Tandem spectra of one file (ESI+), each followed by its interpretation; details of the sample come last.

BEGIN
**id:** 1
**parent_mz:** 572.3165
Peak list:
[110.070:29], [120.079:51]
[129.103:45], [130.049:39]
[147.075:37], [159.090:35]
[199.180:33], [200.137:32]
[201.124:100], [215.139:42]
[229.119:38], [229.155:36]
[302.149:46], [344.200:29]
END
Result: Small ions: 147.075 C5H11N2O3+, 130.049 C5H8NO3+. No confident formula. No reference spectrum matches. Retention time: 5.0 min.

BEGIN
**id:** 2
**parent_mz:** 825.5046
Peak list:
[155.081:8] <C7H11N2O2+>, [199.180:8] <C11H23N2O+>
[227.175:17] <C12H23N2O2+>, [284.125:43]
[285.127:7], [369.213:11]
[397.208:35], [398.211:7]
[486.255:100] <C21H36N5O8+>, [487.257:23]
[599.338:14], [623.371:7]
[736.458:6] <C36H62N7O9+ loss of C3H7NO2>, [825.506:15] <precursor>
END
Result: Ion formula probably C39H69N8O11+. Retention time: 5.0 min.

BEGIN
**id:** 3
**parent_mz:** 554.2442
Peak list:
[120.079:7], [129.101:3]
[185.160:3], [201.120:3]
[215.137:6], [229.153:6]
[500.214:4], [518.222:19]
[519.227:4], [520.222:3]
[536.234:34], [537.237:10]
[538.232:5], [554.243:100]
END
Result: Mass differences fit H2O to 536.234, 2 H2O to 518.222, 3 H2O to 500.214. No confident formula. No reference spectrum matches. Retention time: 5.0 min.

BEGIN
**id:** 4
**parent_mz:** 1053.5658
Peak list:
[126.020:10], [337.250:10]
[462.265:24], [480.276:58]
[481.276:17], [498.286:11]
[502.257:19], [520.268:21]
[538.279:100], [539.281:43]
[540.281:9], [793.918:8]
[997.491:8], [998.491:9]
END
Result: Composition C52H90N2NaO14S2+; not identified further. Much of the strong signal is not assigned to this ion. Retention time: 5.1 min.

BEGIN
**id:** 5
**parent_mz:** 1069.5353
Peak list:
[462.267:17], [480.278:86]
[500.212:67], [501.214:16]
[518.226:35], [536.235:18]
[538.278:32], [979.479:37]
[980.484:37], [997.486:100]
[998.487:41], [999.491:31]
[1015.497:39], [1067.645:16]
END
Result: No confident formula. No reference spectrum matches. Retention time: 5.1 min.

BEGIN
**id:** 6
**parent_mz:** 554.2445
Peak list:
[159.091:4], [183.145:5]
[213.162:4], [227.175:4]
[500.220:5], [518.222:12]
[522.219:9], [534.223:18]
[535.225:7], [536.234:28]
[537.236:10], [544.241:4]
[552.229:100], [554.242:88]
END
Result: Mass differences fit H2O to 536.234, 2 H2O to 518.222. Ranked ion formulas (unconfirmed): C27H35F3N3O6+ (77% of fragment height). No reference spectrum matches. Retention time: 5.2 min.

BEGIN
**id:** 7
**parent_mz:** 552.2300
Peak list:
[120.080:3], [183.146:3]
[187.108:3] <C8H15N2O3+>, [187.145:2]
[211.145:3], [215.140:3] <C13H17N3+•>
[229.117:3], [229.154:5] <C11H21N2O3+>
[375.199:3], [532.182:3]
[534.220:7] <C24H32N5O9+ loss of H2O>, [535.217:5]
[536.235:8], [552.228:100] <precursor>
END
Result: Ion formula probably C24H34N5O10+. This spectrum alone may not be enough to confirm it. Retention time: 5.3 min.
Possible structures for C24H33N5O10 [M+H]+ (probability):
CC(NC(=O)C(N)CC(=O)O)C(=O)NC(Cc1ccc(O)cc1)C(=O)N1CCCC1C(=O)NC(CO)C(=O)O (29%)
other (71%)

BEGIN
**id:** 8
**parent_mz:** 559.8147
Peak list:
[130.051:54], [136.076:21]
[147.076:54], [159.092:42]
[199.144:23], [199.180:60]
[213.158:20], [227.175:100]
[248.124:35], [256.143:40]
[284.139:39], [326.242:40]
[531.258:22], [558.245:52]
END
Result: Small ions: 136.076 C8H10NO+. Possible markers: 136.076 (tyrosine immonium). No confident formula. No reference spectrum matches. Retention time: 5.4 min.

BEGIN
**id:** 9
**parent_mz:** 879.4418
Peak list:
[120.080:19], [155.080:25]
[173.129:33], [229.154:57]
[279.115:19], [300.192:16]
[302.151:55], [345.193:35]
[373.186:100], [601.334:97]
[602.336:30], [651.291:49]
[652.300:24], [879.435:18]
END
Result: No confident formula. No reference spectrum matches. Retention time: 5.4 min.

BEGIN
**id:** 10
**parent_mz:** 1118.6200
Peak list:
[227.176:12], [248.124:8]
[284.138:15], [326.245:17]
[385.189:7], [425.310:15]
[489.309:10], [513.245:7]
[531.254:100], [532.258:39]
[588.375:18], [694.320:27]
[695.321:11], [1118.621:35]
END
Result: Ion formula probably C56H84N11O13+. Much of the strong signal is not assigned to this ion. Retention time: 5.4 min.

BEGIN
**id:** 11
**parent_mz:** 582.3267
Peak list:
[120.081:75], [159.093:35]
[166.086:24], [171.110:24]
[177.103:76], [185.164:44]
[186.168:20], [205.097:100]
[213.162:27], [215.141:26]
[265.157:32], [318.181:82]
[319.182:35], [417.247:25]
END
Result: No confident formula. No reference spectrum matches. Retention time: 5.4 min.

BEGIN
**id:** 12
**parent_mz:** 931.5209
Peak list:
[159.091:87] <C10H11N2+>, [272.175:33] <C16H22N3O+>
[287.173:17], [297.152:19]
[315.169:24] <C18H23N2O3+>, [373.186:100]
[374.189:20], [486.269:45]
[559.342:25], [669.330:26]
[687.341:31], [782.419:34]
[783.421:18], [931.520:36] <precursor>
END
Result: Ion C44H71N10O12+, likely [M+H]+ of C44H70N10O12; structure open. Class: Polypeptides. Retention time: 5.4 min.

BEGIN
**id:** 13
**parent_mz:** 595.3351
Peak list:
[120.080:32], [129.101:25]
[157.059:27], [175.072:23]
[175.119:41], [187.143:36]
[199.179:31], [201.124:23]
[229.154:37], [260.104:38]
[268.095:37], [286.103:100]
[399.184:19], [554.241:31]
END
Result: No confident formula. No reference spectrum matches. Retention time: 5.5 min.

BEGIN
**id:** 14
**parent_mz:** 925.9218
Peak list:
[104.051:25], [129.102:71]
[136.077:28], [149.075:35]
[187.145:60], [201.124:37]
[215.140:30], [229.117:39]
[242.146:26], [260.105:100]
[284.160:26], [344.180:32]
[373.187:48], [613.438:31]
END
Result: No confident formula. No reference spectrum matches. Retention time: 5.5 min.

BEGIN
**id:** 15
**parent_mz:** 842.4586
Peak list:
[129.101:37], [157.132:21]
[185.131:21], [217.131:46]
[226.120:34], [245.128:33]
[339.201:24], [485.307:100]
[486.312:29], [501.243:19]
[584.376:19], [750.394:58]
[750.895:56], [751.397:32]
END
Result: Mass differences fit C3H9NO2 to 751.397. No confident formula. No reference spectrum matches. Retention time: 5.6 min.

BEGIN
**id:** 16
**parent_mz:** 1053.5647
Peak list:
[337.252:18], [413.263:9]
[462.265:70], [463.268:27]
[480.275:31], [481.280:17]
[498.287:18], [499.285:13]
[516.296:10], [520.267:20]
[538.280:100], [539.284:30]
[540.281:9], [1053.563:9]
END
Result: Composition C52H90N2NaO14S2+; not identified further. Class: Steroids and steroid derivatives. Retention time: 5.7 min.

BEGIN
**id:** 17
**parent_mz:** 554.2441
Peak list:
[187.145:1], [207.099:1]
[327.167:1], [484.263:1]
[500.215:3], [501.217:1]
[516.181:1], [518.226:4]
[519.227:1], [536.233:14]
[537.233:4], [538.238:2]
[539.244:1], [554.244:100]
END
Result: Mass differences fit H2O to 536.233, 3 H2O to 500.215. Ranked ion formulas (unconfirmed): C27H35F3N3O6+ (72% of fragment height). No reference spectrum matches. Retention time: 5.7 min.

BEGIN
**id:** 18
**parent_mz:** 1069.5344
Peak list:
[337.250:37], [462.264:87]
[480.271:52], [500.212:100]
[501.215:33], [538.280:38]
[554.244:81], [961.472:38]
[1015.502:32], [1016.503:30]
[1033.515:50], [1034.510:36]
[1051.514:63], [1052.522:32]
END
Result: Mass differences fit 2 H2O to 1033.515, 3 H2O to 1015.502. No confident formula. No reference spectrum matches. Retention time: 5.7 min.

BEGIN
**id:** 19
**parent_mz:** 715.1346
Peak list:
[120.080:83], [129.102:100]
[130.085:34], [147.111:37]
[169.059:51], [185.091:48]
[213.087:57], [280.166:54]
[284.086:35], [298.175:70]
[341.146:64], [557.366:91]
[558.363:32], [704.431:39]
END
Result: No confident formula. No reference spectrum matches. Retention time: 5.7 min.

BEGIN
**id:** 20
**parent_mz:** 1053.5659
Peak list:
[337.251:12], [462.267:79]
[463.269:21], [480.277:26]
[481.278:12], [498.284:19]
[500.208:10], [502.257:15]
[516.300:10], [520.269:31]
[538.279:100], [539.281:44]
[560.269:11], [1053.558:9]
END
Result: Composition C52H90N2NaO14S2+; not identified further. Retention time: 5.7 min.

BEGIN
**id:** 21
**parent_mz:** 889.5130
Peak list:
[227.174:56] <C12H23N2O2+>, [302.150:100] <C16H20N3O3+>
[303.154:29], [326.243:56] <C17H32N3O3+>
[337.254:17], [376.223:17]
[397.315:16] <C21H41N4O3+>, [425.311:32]
[462.263:35], [465.212:42]
[466.220:16], [475.288:18]
[489.306:27], [588.372:43]
END
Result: [M+H]+ of C47H68N8O9; a weak lead is CC(C)CC(N)C(=O)NC(CC(C)C)C(=O)NC(C(=O)NC(C(=O)NC(Cc1ccc(O)cc1)C(=O)N1CCCC1C(=O)NC(Cc1c[nH]c2ccccc12)C(=O)O)C(C)C)C(C)C or something close to it. Class: Polypeptides. Retention time: 5.8 min.
Possible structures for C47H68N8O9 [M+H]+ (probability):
CC(C)CC(N)C(=O)NC(CC(C)C)C(=O)NC(C(=O)NC(C(=O)NC(Cc1ccc(O)cc1)C(=O)N1CCCC1C(=O)NC(Cc1c[nH]c2ccccc12)C(=O)O)C(C)C)C(C)C (65%)
other (35%)

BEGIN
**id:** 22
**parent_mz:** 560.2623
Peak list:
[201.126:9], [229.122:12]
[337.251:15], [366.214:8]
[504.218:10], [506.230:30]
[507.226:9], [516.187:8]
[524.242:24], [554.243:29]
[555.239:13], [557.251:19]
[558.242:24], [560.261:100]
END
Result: Mass differences fit 2 H2O to 524.242, 3 H2O to 506.230. No confident formula. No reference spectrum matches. Retention time: 5.9 min.

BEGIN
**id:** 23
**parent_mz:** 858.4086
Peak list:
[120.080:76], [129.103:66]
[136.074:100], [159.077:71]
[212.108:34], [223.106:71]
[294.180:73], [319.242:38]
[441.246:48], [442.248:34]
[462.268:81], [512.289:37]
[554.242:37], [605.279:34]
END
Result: No confident formula. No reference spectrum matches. Retention time: 5.9 min.

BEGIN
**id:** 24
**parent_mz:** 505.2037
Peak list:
[120.076:19], [129.100:8]
[141.101:8], [159.090:8]
[179.048:12] <C13H7O+>, [183.115:9]
[187.145:9], [215.142:10] <C15H19O+>
[233.161:15], [329.172:100] <C18H26NaO4+>
[330.172:23], [347.181:9] <C18H28NaO5+>
[461.224:8], [505.201:43] <precursor>
END
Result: Ion formula probably C24H34NaO10+. Retention time: 6.0 min.

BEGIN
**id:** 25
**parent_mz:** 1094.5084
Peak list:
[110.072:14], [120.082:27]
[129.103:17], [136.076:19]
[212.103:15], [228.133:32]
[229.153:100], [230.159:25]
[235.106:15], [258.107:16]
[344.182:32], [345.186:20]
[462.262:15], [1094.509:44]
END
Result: Small ions: 136.076 C8H10NO+. Possible markers: 136.076 (tyrosine immonium). No confident formula. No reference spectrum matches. Retention time: 6.0 min.

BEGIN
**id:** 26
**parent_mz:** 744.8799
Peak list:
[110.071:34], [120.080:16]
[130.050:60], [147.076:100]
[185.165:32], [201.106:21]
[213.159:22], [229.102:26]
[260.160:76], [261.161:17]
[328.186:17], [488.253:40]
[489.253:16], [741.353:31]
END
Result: Small ions: 130.050 C5H8NO3+. No confident formula. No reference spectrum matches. Retention time: 6.0 min.

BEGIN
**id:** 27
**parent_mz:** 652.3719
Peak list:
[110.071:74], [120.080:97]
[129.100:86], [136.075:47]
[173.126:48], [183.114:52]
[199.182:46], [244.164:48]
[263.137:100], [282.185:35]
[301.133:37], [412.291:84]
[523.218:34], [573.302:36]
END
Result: Small ions: 110.071 C5H8N3+. Possible markers: 110.071 (histidine immonium). No confident formula. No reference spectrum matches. Retention time: 6.1 min.

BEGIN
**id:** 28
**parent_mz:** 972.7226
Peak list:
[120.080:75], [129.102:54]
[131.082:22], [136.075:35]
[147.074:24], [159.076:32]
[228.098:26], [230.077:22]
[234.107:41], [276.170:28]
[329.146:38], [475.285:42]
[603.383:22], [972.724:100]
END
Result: Small ions: 159.076 C6H11N2O3+. No confident formula. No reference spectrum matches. Retention time: 6.1 min.

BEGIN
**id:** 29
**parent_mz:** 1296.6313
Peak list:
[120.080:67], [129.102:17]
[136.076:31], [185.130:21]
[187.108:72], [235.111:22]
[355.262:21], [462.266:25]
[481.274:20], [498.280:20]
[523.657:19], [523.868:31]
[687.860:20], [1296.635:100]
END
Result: Small ions: 136.076 C8H10NO+. Possible markers: 136.076 (tyrosine immonium). No confident formula. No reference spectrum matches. Retention time: 6.1 min.

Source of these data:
Organism: Mus musculus
Instrument: maXis
Preparation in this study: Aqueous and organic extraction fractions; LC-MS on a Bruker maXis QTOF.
Extract: aqueous
Title: Mouse dataset
